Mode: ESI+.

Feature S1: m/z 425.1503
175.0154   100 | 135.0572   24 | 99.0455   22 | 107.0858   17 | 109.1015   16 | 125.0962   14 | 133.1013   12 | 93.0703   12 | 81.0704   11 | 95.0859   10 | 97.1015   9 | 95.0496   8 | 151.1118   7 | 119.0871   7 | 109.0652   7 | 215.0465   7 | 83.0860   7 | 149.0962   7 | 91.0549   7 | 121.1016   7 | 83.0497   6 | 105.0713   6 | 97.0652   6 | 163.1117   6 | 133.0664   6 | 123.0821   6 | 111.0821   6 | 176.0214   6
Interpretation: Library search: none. No formula scored well. Fragments with one fitting formula: 151.1118 C10H15O+, 149.0962 C10H13O+, 133.1013 C10H13+, 121.1016 C9H13+, 109.1015 C8H13+, 109.0652 C7H9O+, 107.0858 C8H11+, 97.1015 C7H13+, 97.0652 C6H9O+, 95.0859 C7H11+, 95.0496 C6H7O+, 93.0703 C7H9+, 91.0549 C7H7+, 83.0860 C6H11+, 83.0497 C5H7O+, 81.0704 C6H9+. RT 280 s.

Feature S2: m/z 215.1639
123.1170   100 C9H15+ | 187.1327   61 C10H19O3+ | 81.0704   40 C6H9+ | 133.1012   39 C10H13+ | 83.0861   20 C6H11+ | 95.0859   16 C7H11+ | 93.0703   15 C7H9+ | 124.1203   14 | 151.1116   13 C10H15O+ | 109.1015   12 C8H13+ | 97.1016   11 C7H13+ | 111.0807   10 C7H11O+ | 107.0859   9 C8H11+ | 169.1246   8 | 188.1361   8 | 125.0962   8 | 105.0703   7 C8H9+ | 141.1293   6 | 134.1047   5 | 91.0557   5 | 123.0821   4 | 157.1034   4 | 79.0556   3 | 85.0660   3 | 99.0818   3 | 159.1186   3 | 184.0958   3 | 82.0746   3
Interpretation: [M+H]+ of C12H22O3; a weak lead is ethyl 9-oxodecanoate, CCOC(=O)CCCCCCCC(C)=O or something close to it. Likely class: Fatty Acyls. RT 281 s.
Possible structures for C12H22O3 [M+H]+ (probability): ethyl 9-oxodecanoate, CCOC(=O)CCCCCCCC(C)=O 0.43; none of these 0.57

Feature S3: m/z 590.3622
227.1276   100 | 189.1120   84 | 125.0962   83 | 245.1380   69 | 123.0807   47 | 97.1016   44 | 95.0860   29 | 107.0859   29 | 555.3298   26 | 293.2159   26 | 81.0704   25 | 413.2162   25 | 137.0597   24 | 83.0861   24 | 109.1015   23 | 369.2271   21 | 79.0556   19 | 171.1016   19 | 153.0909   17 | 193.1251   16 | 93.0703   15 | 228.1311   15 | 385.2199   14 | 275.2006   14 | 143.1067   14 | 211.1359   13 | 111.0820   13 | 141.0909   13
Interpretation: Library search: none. Ranked ion formulas (unconfirmed): C32H52N3O5S+ 0.13. Fragments with one fitting formula: 143.1067 C8H15O2+, 109.1015 C8H13+, 107.0859 C8H11+, 97.1016 C7H13+, 95.0860 C7H11+, 93.0703 C7H9+, 83.0861 C6H11+, 81.0704 C6H9+. RT 283 s.

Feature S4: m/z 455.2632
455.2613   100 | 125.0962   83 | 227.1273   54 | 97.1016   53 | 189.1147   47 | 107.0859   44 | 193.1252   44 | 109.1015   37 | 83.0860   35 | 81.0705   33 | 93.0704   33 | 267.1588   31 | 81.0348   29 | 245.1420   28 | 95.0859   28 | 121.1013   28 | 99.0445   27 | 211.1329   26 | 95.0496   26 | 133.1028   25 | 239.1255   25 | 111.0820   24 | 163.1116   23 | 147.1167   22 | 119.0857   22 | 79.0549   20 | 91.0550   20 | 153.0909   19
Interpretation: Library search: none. No formula scored well. Fragments with one fitting formula: 147.1167 C11H15+, 121.1013 C9H13+, 119.0857 C9H11+, 109.1015 C8H13+, 107.0859 C8H11+, 99.0445 C5H7O2+, 97.1016 C7H13+, 95.0859 C7H11+, 95.0496 C6H7O+, 93.0704 C7H9+, 91.0550 C7H7+, 83.0860 C6H11+, 81.0705 C6H9+, 79.0549 C6H7+. RT 285 s.

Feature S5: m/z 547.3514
125.0962   100 | 189.1120   76 C9H17O4+ | 97.1016   67 C7H13+ | 387.2371   52 C20H35O7+ | 227.1275   33 C12H19O4+ | 107.0858   28 C8H11+ | 369.2270   24 C20H33O6+ | 245.1377   24 C12H21O5+ | 143.1066   23 C8H15O2+ | 83.0861   22 C6H11+ | 359.2435   20 C19H35O6+ | 217.1432   20 C11H21O4+ | 81.0704   19 C6H9+ | 153.0909   17 C9H13O2+ | 79.0548   15 C6H7+ | 529.3380   14 C28H49O9+ | 388.2405   13 | 126.0995   12 | 95.0859   12 C7H11+ | 171.1016   11 C9H15O3+ | 199.1322   11 C11H19O3+ | 511.3266   10 C28H47O8+ | 135.0804   9 C9H11O+ | 190.1151   8 | 109.1015   8 C8H13+ | 93.0702   8 C7H9+ | 83.0498   8 C5H7O+ | 109.0650   7 C7H9O+
Interpretation: Ion C28H51O10+, likely [M+H]+ of C28H50O10; structure open. RT 284 s.

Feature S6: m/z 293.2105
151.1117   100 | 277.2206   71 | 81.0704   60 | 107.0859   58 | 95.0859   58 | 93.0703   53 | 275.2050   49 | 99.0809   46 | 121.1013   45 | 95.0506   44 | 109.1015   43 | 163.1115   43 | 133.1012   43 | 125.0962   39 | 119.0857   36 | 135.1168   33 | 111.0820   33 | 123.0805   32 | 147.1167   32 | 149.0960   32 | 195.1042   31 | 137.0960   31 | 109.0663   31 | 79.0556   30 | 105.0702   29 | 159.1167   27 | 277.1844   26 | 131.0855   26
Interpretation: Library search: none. No formula scored well. Fragments with one fitting formula: 159.1167 C12H15+, 147.1167 C11H15+, 135.1168 C10H15+, 133.1012 C10H13+, 131.0855 C10H11+, 121.1013 C9H13+, 119.0857 C9H11+, 109.1015 C8H13+, 107.0859 C8H11+, 105.0702 C8H9+, 99.0809 C6H11O+, 95.0859 C7H11+, 93.0703 C7H9+, 81.0704 C6H9+. RT 282 s.

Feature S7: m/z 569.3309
569.3303   100 C28H50NaO10+ precursor | 125.0962   59 | 227.1274   46 C12H19O4+ | 107.0858   35 C8H11+ | 97.1016   34 C7H13+ | 189.1146   34 | 95.0859   28 C7H11+ | 81.0704   26 C6H9+ | 109.1015   26 C8H13+ | 83.0869   24 | 181.1221   23 C11H17O2+ | 153.0910   23 C9H13O2+ | 123.0807   19 | 93.0704   19 C7H9+ | 245.1422   18 | 149.0963   18 C10H13O+ | 99.0445   18 C5H7O2+ | 121.1014   18 C9H13+ | 143.1065   17 C8H15O2+ | 111.0807   17 C7H11O+ | 409.2177   16 | 109.0652   16 C7H9O+ | 381.2264   16 | 133.1013   15 C10H13+ | 99.0809   15 C6H11O+ | 151.1115   15 C10H15O+ | 95.0496   15 C6H7O+ | 137.0963   15 C9H13O+
Interpretation: Ion C28H50NaO10+, likely [M+Na]+ of C28H50O10; structure open. Another ion of the same compound would help confirm this. RT 284 s.

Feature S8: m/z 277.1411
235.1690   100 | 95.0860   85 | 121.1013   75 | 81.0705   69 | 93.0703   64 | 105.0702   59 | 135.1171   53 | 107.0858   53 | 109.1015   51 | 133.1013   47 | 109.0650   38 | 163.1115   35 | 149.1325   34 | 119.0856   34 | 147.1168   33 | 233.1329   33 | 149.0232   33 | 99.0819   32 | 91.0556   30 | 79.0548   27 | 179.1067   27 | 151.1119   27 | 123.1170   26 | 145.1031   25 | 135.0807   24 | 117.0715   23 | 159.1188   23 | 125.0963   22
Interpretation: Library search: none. No formula scored well. Fragments with one fitting formula: 151.1119 C10H15O+, 149.1325 C11H17+, 147.1168 C11H15+, 135.1171 C10H15+, 135.0807 C9H11O+, 133.1013 C10H13+, 123.1170 C9H15+, 121.1013 C9H13+, 119.0856 C9H11+, 109.1015 C8H13+, 109.0650 C7H9O+, 107.0858 C8H11+, 105.0702 C8H9+, 95.0860 C7H11+, 93.0703 C7H9+, 81.0705 C6H9+, 79.0548 C6H7+. RT 282 s.

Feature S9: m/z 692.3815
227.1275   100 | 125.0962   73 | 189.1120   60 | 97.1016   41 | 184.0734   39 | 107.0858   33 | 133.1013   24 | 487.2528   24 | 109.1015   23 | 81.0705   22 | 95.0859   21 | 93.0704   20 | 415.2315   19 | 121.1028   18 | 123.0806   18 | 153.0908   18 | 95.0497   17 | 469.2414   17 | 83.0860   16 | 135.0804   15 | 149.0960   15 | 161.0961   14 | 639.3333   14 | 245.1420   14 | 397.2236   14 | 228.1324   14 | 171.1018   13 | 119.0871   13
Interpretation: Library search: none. Ranked ion formulas (unconfirmed): C33H58NO14+ 0.10. Fragments with one fitting formula: 171.1018 C9H15O3+, 133.1013 C10H13+, 109.1015 C8H13+, 107.0858 C8H11+, 97.1016 C7H13+, 95.0859 C7H11+, 95.0497 C6H7O+, 93.0704 C7H9+, 83.0860 C6H11+, 81.0705 C6H9+. RT 285 s.

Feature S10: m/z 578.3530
227.1275   100 C12H19O4+ | 125.0962   94 | 189.1120   91 C9H17O4+ | 97.1016   55 C7H13+ | 373.2219   54 C19H33O7+ | 83.0861   53 C6H11+ | 355.2114   50 C19H31O6+ | 213.1119   50 C11H17O4+ | 175.0965   49 C8H15O4+ | 245.1376   40 C12H21O5+ | 525.3035   36 C28H45O9+ | 543.3146   36 C28H47O10+ | 401.2165   34 C20H33O8+ | 387.2372   31 C20H35O7+ | 111.0808   30 C7H11O+ | 369.2267   26 C20H33O6+ | 107.0859   25 C8H11+ | 415.2321   21 C21H35O8+ | 129.0909   19 C7H13O2+ | 157.0861   19 C8H13O3+ | 171.1015   19 C9H15O3+ | 544.3202   18 | 143.1068   18 C8H15O2+ | 231.1219   17 C11H19O5+ | 228.1312   17 | 526.3091   16 | 95.0859   15 C7H11+ | 153.0911   15 C9H13O2+
Interpretation: Ion formula probably C28H52NO11+. RT 280 s.

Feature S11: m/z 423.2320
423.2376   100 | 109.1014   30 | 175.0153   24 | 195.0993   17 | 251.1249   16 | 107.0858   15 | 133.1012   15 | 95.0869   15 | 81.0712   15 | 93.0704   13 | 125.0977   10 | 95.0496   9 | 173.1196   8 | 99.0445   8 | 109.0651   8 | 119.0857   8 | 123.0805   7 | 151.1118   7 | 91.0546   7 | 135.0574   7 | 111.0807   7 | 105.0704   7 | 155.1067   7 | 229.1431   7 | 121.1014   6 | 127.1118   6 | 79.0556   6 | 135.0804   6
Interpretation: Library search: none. No formula scored well. Fragments with one fitting formula: 155.1067 C9H15O2+, 151.1118 C10H15O+, 133.1012 C10H13+, 127.1118 C8H15O+, 121.1014 C9H13+, 119.0857 C9H11+, 111.0807 C7H11O+, 109.1014 C8H13+, 109.0651 C7H9O+, 107.0858 C8H11+, 105.0704 C8H9+, 99.0445 C5H7O2+, 95.0496 C6H7O+, 93.0704 C7H9+, 91.0546 C7H7+. RT 285 s.

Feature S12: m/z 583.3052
125.0962   100 | 227.1310   74 | 395.2036   68 C19H32NaO7+ | 97.1016   53 C7H13+ | 107.0858   51 C8H11+ | 189.1118   47 C9H17O4+ | 95.0859   46 C7H11+ | 123.0806   43 | 211.0937   42 C9H16NaO4+ | 109.1014   41 C8H13+ | 81.0704   37 C6H9+ | 99.0445   36 C5H7O2+ | 409.2181   35 C20H34NaO7+ | 111.0808   33 C7H11O+ | 83.0862   33 C6H11+ | 153.0931   31 | 183.1002   30 C8H16NaO3+ | 93.0713   28 | 123.0435   28 C7H7O2+ | 213.1154   28 | 143.1066   27 C8H15O2+ | 149.0982   26 | 109.0650   25 C7H9O+ | 135.0804   25 C9H11O+ | 79.0549   24 C6H7+ | 95.0505   23 | 133.1030   23 | 119.0858   23 C9H11+
Interpretation: Ion formula probably C28H48NaO11+. RT 280 s.

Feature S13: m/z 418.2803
229.1473   100 C15H19NO+• | 109.1029   58 | 383.2427   37 C21H35O6+ | 173.1173   32 C9H17O3+ | 355.2260   22 | 230.1508   16 | 327.2315   13 | 155.1089   12 | 401.2301   11 | 384.2458   11 | 201.1154   11 C13H15NO+• | 95.0871   11 | 373.2369   10 | 119.0873   8 | 81.0714   6 | 125.0980   6 | 121.1031   6 | 129.0566   6 | 137.0962   6 C9H13O+ | 93.0715   6 | 110.1063   6 | 107.0872   6 | 356.2371   5 | 147.1170   4 C11H15+ | 83.0870   4 | 111.0459   4 | 111.0822   4 | 309.2213   4
Interpretation: Ion formula probably C21H40NO7+. Another ion of the same compound would help confirm this. RT 285 s.

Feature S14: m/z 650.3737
227.1276   100 C12H19O4+ | 189.1119   63 C9H17O4+ | 125.0961   54 | 445.2429   33 C22H37O9+ | 97.1015   28 C7H13+ | 427.2322   28 C22H35O8+ | 415.2326   27 C21H35O8+ | 109.1014   23 C8H13+ | 399.2379   21 C21H35O7+ | 173.1173   19 C9H17O3+ | 397.2214   18 C21H33O7+ | 245.1378   17 C12H21O5+ | 171.1015   16 C9H15O3+ | 569.3325   15 C30H49O10+ | 107.0860   15 C8H11+ | 335.1827   15 | 228.1310   14 | 155.1066   11 C9H15O2+ | 153.0908   11 C9H13O2+ | 83.0869   10 | 615.3364   9 C31H51O12+ | 95.0860   9 C7H11+ | 551.3223   8 C30H47O9+ | 93.0702   8 C7H9+ | 446.2464   8 | 81.0705   8 C6H9+ | 135.0803   8 C9H11O+ | 428.2369   8
Interpretation: Ion formula probably C31H56NO13+. RT 282 s.

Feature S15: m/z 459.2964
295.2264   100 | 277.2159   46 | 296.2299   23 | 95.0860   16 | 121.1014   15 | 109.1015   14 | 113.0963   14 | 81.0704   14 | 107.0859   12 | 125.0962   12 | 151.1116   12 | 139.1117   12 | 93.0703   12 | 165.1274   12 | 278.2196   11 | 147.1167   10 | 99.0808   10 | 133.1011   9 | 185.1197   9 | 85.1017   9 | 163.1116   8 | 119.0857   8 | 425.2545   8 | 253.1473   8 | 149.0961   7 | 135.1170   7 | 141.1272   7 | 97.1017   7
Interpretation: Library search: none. Ranked ion formulas (unconfirmed): C25H39N4O4+ 0.21. Fragments with one fitting formula: 147.1167 C11H15+, 135.1170 C10H15+, 133.1011 C10H13+, 121.1014 C9H13+, 119.0857 C9H11+, 113.0963 C7H13O+, 109.1015 C8H13+, 107.0859 C8H11+, 99.0808 C6H11O+, 97.1017 C7H13+, 95.0860 C7H11+, 93.0703 C7H9+, 85.1017 C6H13+, 81.0704 C6H9+. RT 284 s.

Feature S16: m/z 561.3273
125.0962   100 | 189.1120   83 C9H17O4+ | 227.1275   82 C12H19O4+ | 97.1016   60 C7H13+ | 83.0861   57 C6H11+ | 175.0965   47 C8H15O4+ | 213.1119   41 C11H17O4+ | 355.2111   35 C19H31O6+ | 373.2218   33 C19H33O7+ | 111.0807   33 C7H11O+ | 245.1378   28 C12H21O5+ | 107.0858   26 C8H11+ | 401.2167   24 C20H33O8+ | 525.3044   24 C28H45O9+ | 543.3159   21 C28H47O10+ | 369.2271   21 C20H33O6+ | 387.2373   21 C20H35O7+ | 217.1430   19 C11H21O4+ | 157.0859   18 C8H13O3+ | 171.1014   16 C9H15O3+ | 143.1066   16 C8H15O2+ | 129.0910   16 C7H13O2+ | 153.0909   15 C9H13O2+ | 415.2314   15 C21H35O8+ | 79.0548   14 C6H7+ | 81.0704   13 C6H9+ | 95.0860   12 C7H11+ | 139.0751   12 C8H11O2+
Interpretation: Ion formula probably C28H49O11+. RT 279 s.

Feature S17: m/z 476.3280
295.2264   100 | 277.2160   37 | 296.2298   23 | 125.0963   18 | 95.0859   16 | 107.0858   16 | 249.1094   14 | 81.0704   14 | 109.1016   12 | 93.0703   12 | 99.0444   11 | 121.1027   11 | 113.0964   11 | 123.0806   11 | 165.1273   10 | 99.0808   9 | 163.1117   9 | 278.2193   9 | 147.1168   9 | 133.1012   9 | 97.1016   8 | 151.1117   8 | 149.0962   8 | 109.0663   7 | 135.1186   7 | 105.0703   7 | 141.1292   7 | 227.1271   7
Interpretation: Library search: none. No formula scored well. Fragments with one fitting formula: 149.0962 C10H13O+, 147.1168 C11H15+, 133.1012 C10H13+, 113.0964 C7H13O+, 109.1016 C8H13+, 107.0858 C8H11+, 105.0703 C8H9+, 99.0808 C6H11O+, 99.0444 C5H7O2+, 97.1016 C7H13+, 95.0859 C7H11+, 93.0703 C7H9+, 81.0704 C6H9+. RT 284 s.

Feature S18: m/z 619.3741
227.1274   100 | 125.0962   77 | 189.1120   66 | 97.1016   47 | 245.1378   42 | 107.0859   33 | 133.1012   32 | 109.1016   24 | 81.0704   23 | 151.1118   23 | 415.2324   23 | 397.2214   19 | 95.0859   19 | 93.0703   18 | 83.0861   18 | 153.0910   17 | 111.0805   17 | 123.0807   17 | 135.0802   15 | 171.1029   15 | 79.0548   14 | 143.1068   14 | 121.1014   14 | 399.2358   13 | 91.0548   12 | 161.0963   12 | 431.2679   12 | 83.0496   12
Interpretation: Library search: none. No formula scored well. Fragments with one fitting formula: 151.1118 C10H15O+, 143.1068 C8H15O2+, 133.1012 C10H13+, 121.1014 C9H13+, 111.0805 C7H11O+, 109.1016 C8H13+, 107.0859 C8H11+, 97.1016 C7H13+, 95.0859 C7H11+, 93.0703 C7H9+, 91.0548 C7H7+, 83.0861 C6H11+, 83.0496 C5H7O+, 81.0704 C6H9+, 79.0548 C6H7+. RT 280 s.

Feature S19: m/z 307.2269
147.1168   100 C11H15+ | 135.0805   93 C9H11O+ | 93.0703   93 C7H9+ | 153.0909   85 C9H13O2+ | 289.2208   77 | 107.0858   76 C8H11+ | 127.1118   71 C8H15O+ | 207.1410   50 | 119.0857   49 C9H11+ | 189.1272   43 C13H17O+ | 83.0861   42 C6H11+ | 81.0705   41 C6H9+ | 95.0859   41 C7H11+ | 121.1014   38 C9H13+ | 291.1948   36 C18H27O3+ | 133.1012   35 C10H13+ | 105.0702   33 C8H9+ | 191.1066   32 C12H15O2+ | 109.1027   31 | 161.1322   29 C12H17+ | 123.0821   29 | 307.2311   28 | 149.0981   27 | 109.0664   27 | 145.1031   26 | 289.1842   25 | 167.1069   25 C10H15O2+ | 159.1191   25
Interpretation: Ion C19H31O3+, likely [M+H]+ of C19H30O3; structure open. RT 280 s.

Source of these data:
Listed for the study as a whole: Homo sapiens, environmental samples
MS platform: Orbitrap (Q-Exactive)
Preparation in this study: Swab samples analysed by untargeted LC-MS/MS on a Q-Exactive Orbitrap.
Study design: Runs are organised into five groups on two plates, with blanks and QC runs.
Material: swab
